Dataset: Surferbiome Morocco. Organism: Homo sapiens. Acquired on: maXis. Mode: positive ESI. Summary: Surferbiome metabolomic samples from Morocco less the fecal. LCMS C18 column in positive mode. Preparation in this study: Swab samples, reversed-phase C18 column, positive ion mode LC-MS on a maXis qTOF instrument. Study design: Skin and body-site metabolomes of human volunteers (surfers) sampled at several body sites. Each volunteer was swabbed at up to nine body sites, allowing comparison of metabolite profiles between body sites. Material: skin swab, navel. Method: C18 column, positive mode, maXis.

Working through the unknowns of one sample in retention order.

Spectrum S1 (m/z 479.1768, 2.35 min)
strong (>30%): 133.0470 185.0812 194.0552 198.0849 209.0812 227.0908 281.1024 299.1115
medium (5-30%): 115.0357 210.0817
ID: [M+H]+ of C20H30O13; a weak lead is Kelampayoside A, COc1cc(OC2OC(COC3OCC(O)(CO)C3O)C(O)C(O)C2O)cc(OC)c1OC or something close to it.

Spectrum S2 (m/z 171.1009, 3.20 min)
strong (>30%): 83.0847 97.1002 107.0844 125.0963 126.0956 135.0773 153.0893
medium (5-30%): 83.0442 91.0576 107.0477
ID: Composition C9H15O3+; not identified further. A better scan would help confirm this.

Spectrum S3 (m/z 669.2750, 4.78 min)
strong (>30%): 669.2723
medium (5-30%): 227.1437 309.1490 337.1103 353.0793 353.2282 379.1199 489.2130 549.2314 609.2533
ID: Losses from the precursor: C2H4O2 to 609.2533, C6H12O6 to 489.2130. No formula scored well. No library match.

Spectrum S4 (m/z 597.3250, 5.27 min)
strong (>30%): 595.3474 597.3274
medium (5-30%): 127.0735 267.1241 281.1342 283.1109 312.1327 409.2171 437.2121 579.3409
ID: Ion formula probably C29H50NaO11+. This ion alone may not settle the call.

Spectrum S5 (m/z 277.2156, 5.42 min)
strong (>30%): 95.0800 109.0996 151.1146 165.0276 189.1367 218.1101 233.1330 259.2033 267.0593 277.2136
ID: No formula scored well. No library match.

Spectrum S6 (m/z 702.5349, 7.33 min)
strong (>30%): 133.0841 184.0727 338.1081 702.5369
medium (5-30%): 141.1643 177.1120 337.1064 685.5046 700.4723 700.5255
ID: Losses from the precursor: NH3 to 685.5046. Low-mass fragments fit 141.1643 C10H21+. No formula scored well. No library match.

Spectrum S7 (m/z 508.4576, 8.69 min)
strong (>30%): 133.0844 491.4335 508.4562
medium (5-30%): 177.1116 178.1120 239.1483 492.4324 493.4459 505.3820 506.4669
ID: Losses from the precursor: NH3 to 491.4335. No formula scored well. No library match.
